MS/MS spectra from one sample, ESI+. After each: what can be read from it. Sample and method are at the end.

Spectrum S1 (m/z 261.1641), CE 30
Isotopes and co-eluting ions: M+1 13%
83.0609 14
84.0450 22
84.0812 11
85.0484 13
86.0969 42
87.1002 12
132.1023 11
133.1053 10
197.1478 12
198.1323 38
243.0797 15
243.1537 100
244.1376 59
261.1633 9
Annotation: Composition C11H22N3O4+; not identified further. What was isolated is the M+1 isotope of that ion. Eluted at 196 s.

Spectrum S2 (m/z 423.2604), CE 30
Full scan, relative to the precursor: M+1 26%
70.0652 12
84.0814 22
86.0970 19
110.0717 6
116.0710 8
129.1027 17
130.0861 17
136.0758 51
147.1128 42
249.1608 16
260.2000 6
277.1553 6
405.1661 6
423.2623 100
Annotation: [M+H]+ of C21H34N4O5; a weak lead is tyrosylisoleucyllysine, CCC(C)C(NC(=O)C(N)Cc1ccc(O)cc1)C(=O)NC(CCCCN)C(=O)O or something close to it. Class: Polypeptides. Eluted at 157 s.
Assigned peaks: 423.2623 = C21H35N4O5+ (precursor); 277.1553 = C15H21N2O3+; 260.2000 = C15H24N4+•; 249.1608 = C14H21N2O2+; 147.1128 = C6H15N2O2+; 136.0758 = C8H10NO+; 130.0861 = C6H12NO2+; 129.1027 = C6H13N2O+; 116.0710 = C5H10NO2+; 110.0717 = C5H8N3+; 86.0970 = C5H12N+; 84.0814 = C5H10N+; 70.0652 = C4H8N+
Chance of each structure for C21H34N4O5 [M+H]+: tyrosylleucyllysine, CC(C)CC(NC(=O)C(N)Cc1ccc(O)cc1)C(=O)NC(CCCCN)C(=O)O (0.18); tyrosylisoleucyllysine, CCC(C)C(NC(=O)C(N)Cc1ccc(O)cc1)C(=O)NC(CCCCN)C(=O)O (0.04); other (0.78)

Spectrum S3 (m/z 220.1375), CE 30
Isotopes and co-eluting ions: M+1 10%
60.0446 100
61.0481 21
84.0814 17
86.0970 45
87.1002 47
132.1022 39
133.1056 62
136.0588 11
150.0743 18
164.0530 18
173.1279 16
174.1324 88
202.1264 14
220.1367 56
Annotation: Composition C9H19N2O4+; not identified further. What was isolated is the M+1 isotope of that ion. Eluted at 190 s.

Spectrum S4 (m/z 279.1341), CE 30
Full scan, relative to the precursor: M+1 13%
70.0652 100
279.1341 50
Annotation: Likely prolyltyrosine, O=C(O)C(Cc1ccc(O)cc1)NC(=O)C1CCCN1 or a close isomer (C14H18N2O4, [M+H]+). Class: Carboxylic acids and derivatives. Eluted at 152 s.
Assigned peaks: 279.1341 = C14H19N2O4+ (precursor); 70.0652 = C4H8N+
Chance of each structure for C14H18N2O4 [M+H]+: prolyltyrosine, O=C(O)C(Cc1ccc(O)cc1)NC(=O)C1CCCN1 (0.79); other (0.21)

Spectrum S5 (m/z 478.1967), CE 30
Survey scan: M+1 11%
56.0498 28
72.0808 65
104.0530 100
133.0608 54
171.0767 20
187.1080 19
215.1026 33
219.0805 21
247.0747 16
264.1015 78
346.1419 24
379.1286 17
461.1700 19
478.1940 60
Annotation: Neutral losses: NH3 to 461.1700. Small ions: 171.0767 C7H11N2O3+, 72.0808 C4H10N+, 56.0498 C3H6N+. Formula: undetermined. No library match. Eluted at 193 s.

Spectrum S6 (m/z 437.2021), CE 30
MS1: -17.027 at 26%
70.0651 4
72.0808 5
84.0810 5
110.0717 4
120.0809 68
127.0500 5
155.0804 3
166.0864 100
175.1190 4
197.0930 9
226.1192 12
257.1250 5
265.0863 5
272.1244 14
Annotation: Small ions: 120.0809 C8H10N+, 84.0810 C5H10N+. Formula: undetermined. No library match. Eluted at 171 s.

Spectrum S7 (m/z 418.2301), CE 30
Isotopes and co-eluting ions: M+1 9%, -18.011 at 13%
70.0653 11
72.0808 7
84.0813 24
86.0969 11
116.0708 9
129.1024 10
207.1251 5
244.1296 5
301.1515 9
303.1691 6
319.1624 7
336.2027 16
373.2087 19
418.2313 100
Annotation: Neutral losses: CH3NO to 373.2087. Small ions: 129.1024 C6H13N2O+, 116.0708 C5H10NO2+, 86.0969 C5H12N+, 84.0813 C5H10N+, 72.0808 C4H10N+, 70.0653 C4H8N+. Candidate ion formulas, none certain: C17H32N5O7+ (97% of fragment height). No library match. Eluted at 153 s.

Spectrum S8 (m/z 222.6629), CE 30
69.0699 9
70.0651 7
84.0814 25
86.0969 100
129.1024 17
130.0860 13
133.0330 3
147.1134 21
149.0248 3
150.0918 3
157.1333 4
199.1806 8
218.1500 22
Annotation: Formula: undetermined. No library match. Eluted at 169 s.

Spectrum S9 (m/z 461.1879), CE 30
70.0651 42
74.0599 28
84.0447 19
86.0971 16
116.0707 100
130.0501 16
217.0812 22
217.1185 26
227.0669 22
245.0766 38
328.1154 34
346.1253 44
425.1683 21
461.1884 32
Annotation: Best ion formula, uncertain: C18H29N4O10+. Eluted at 153 s.
Assigned peaks: 461.1884 = C18H29N4O10+ (precursor); 425.1683 = C18H25N4O8+ (2 H2O lost); 346.1253 = C13H20N3O8+; 245.0766 = C9H13N2O6+; 227.0669 = C9H11N2O5+; 217.1185 = C9H17N2O4+; 217.0812 = C8H13N2O5+; 130.0501 = C5H8NO3+; 116.0707 = C5H10NO2+; 86.0971 = C5H12N+; 84.0447 = C4H6NO+; 74.0599 = C3H8NO+; 70.0651 = C4H8N+
Chance of each structure for C18H28N4O10 [M+H]+: CC(O)C(NC(=O)C(CC(=O)O)NC(=O)C(N)CCC(=O)O)C(=O)N1CCCC1C(=O)O (in silico) (0.09); CC(C)C(NC(=O)C(CCC(=O)O)NC(=O)C(N)CC(=O)O)C(=O)NC(C=O)CC(=O)O (0.05); CC(O)C(NC(=O)C(CCC(=O)O)NC(=O)C(N)CC(=O)O)C(=O)N1CCCC1C(=O)O (in silico) (0.03); other (0.83)

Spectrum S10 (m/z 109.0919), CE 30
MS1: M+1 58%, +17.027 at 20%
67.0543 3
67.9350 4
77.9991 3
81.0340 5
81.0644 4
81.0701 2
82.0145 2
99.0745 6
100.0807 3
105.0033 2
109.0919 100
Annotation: Formula: undetermined. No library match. Eluted at 167 s.

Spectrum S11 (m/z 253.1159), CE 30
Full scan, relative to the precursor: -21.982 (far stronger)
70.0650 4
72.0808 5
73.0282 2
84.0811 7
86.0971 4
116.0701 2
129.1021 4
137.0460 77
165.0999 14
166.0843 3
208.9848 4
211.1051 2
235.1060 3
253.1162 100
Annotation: Composition C10H18N2NaO4+; not identified further. This ion alone may not settle the call. Eluted at 168 s.

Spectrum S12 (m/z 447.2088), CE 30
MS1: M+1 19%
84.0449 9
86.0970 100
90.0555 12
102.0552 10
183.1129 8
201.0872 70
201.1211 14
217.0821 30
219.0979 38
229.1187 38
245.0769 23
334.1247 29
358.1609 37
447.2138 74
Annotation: Candidate ion formulas, none certain: C18H31N4O9+ (96% of fragment height). The first would be C18H30N4O9 as [M+H]+. Under C18H31N4O9+: peaks explained: 358.1609 C15H24N3O7+, 334.1247 C12H20N3O8+, 245.0769 C9H13N2O6+, 229.1187 C10H17N2O4+, 219.0979 C8H15N2O5+, 217.0821 C8H13N2O5+, 201.0872 C8H13N2O4+, 183.1129 C9H15N2O2+, 102.0552 C4H8NO2+, 90.0555 C3H8NO2+, 86.0970 C5H12N+, 84.0449 C4H6NO+. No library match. Eluted at 182 s.

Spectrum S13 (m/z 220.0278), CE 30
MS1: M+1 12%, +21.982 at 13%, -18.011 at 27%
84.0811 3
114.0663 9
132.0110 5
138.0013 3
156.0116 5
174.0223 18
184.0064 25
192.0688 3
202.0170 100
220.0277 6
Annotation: C7H10NO5S+; most likely C7H9NO5S as [M+H]+. No structure assigned. Class: Carboxylic acids and derivatives. Eluted at 163 s.
Assigned peaks: 220.0277 = C7H10NO5S+ (precursor); 202.0170 = C7H8NO4S+ (H2O lost); 184.0064 = C7H6NO3S+ (2 H2O lost); 174.0223 = C6H8NO3S+ (CH2O2 lost); 156.0116 = C6H6NO2S+ (CH2O2 + H2O lost); 132.0110 = C4H6NO2S+ (C3H4O3 lost)
Chance of each structure for C7H9NO5S [M+H]+: O=C(O)CC1SCC(C(=O)O)NC1=O (in silico) (0.09); O=C(O)C=CC(=O)NC(CS)C(=O)O (in silico) (0.04); other (0.87)

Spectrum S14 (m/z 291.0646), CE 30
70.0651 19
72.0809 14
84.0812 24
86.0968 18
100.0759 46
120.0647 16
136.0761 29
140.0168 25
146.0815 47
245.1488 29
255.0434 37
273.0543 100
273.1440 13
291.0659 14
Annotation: Best ion formula, uncertain: C10H15N2O6S+. The spectrum may be mixed. Eluted at 180 s.
Assigned peaks: 291.0659 = C10H15N2O6S+ (precursor); 273.0543 = C10H13N2O5S+ (H2O lost); 255.0434 = C10H11N2O4S+ (2 H2O lost); 146.0815 = C6H12NO3+; 140.0168 = C6H6NOS+; 136.0761 = C8H10NO+; 120.0647 = C4H10NO3+; 100.0759 = C5H10NO+; 86.0968 = C5H12N+; 84.0812 = C5H10N+; 72.0809 = C4H10N+; 70.0651 = C4H8N+

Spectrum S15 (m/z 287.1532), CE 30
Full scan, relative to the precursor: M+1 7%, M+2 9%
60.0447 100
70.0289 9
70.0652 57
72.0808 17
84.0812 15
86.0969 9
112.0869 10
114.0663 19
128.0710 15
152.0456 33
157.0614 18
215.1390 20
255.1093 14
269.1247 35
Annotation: Small ions: 128.0710 C6H10NO2+, 114.0663 C4H8N3O+, 112.0869 C5H10N3+, 86.0969 C5H12N+, 84.0812 C5H10N+, 72.0808 C4H10N+, 70.0652 C4H8N+, 70.0289 C3H4NO+, 60.0447 C2H6NO+. Formula: undetermined. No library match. Eluted at 155 s.

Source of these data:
Mass spectrometer: Thermo Q Exactive Orbitrap
Run type: pooled QC
Run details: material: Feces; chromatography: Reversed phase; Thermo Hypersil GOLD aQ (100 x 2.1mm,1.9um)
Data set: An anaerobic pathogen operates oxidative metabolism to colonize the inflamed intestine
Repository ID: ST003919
